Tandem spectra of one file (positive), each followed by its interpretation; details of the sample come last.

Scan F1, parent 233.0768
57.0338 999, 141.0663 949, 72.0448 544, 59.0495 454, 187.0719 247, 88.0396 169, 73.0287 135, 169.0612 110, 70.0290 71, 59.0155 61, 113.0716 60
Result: [M+H]+ of C8H12N2O6; best candidate, uncertain: CC(NC(=O)C(=O)NC(C)C(=O)O)C(=O)O. Estimated probability 0.64. The spectrum may be mixed. Observed at 4.9 min. CE 35.
Candidates for C8H12N2O6 [M+H]+, with the chance of each: CC(NC(=O)C(=O)NC(C)C(=O)O)C(=O)O (0.64); other (0.36)
Peaks: m/z 57.0338 C3H5O+; m/z 59.0495 C3H7O+; m/z 70.0290 C3H4NO+; m/z 72.0448 C3H6NO+; m/z 73.0287 C3H5O2+; m/z 88.0396 C3H6NO2+; m/z 113.0716 C5H9N2O+; m/z 141.0663 C6H9N2O2+; m/z 169.0612 C7H9N2O3+; m/z 187.0719 C7H11N2O4+

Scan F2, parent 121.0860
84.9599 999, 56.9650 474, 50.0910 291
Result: Tentative composition C5H13O3+. Much of the strong signal is not assigned to this ion. The spectrum may be mixed. Observed at 4.9 min. CE 35.

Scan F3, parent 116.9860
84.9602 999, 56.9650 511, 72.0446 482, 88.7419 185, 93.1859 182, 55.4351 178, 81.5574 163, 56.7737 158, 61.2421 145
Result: Reads as inorganic or metal-containing ion. This scan alone may not settle the call. Estimated probability 0.78. Observed at 4.9 min. CE 35.

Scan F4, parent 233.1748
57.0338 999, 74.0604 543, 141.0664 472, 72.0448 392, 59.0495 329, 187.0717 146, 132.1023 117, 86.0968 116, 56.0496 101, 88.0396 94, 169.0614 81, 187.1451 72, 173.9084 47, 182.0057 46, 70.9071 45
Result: Small ions: 86.0968 C5H12N+, 59.0495 C3H7O+, 57.0338 C3H5O+, 56.0496 C3H6N+. No confident formula. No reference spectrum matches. Observed at 4.9 min. CE 35.

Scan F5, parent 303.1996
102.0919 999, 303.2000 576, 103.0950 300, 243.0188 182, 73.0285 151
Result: Tentative composition C15H28NO5+. What was isolated is the M+1 isotope of that ion. Estimated probability 0.75. Observed at 4.9 min. CE 35.

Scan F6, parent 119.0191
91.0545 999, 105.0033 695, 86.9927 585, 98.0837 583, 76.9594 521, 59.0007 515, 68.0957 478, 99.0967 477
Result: Likely magnesium adduct ion: MgC2H7O4+. This scan alone may not settle the call. Estimated probability 0.73. Observed at 4.9 min. CE 35.

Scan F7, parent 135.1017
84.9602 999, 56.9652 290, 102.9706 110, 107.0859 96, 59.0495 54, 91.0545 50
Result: Tentative composition C6H15O3+. Much of the strong signal is not assigned to this ion. The spectrum may be mixed. Observed at 5.0 min. CE 35.

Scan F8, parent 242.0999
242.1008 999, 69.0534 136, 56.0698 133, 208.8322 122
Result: The ion is C9H17NNaO5+. This ion alone may not settle the call. Observed at 5.0 min. CE 35.

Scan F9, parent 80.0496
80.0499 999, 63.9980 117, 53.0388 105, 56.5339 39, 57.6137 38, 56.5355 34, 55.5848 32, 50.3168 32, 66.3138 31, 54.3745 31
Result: Tentative composition C5H6N+. Observed at 5.0 min. CE 35.

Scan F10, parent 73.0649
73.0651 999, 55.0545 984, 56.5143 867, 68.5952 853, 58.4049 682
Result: The ion is C4H9O+. This scan alone may not settle the call. Observed at 5.0 min. CE 35.

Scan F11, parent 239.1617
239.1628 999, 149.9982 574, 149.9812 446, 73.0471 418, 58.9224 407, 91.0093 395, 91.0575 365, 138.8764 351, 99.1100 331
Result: Reads as siloxane background ion. This scan alone may not settle the call. Estimated probability 0.93. The spectrum may be mixed. Observed at 5.0 min. CE 35.

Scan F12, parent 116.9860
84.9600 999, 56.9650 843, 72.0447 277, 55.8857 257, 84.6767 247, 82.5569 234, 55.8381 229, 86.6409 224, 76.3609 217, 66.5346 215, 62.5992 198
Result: Reads as inorganic or metal-containing ion. This scan alone may not settle the call. Estimated probability 0.78. Observed at 5.0 min. CE 35.

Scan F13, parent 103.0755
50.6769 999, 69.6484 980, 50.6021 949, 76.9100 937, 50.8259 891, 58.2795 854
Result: Tentative composition C5H11O2+. This scan alone may not settle the call. Much of the strong signal is not assigned to this ion. Observed at 5.0 min. CE 35.

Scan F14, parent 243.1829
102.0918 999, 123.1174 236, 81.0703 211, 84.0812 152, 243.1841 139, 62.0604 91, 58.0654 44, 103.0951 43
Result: Reads as multiply charged ion. This ion alone may not settle the call. Estimated probability 0.90. Observed at 5.0 min. CE 35.

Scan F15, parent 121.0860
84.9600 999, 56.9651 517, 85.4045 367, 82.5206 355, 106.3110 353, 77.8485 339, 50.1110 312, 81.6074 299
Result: Tentative composition C5H13O3+. Much of the strong signal is not assigned to this ion. The spectrum may be mixed. Observed at 5.0 min. CE 35.

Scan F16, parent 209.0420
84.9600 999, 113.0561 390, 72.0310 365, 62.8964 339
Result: Reads as inorganic or metal-containing ion. This scan alone may not settle the call. Estimated probability 0.78. The spectrum may be mixed. Observed at 5.0 min. CE 35.

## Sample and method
Organism: Vibrio cholerae
Instrument: Thermo Fusion Orbitrap
Strain: N16961 background
Material: bacterial cells
Method: rp pos
This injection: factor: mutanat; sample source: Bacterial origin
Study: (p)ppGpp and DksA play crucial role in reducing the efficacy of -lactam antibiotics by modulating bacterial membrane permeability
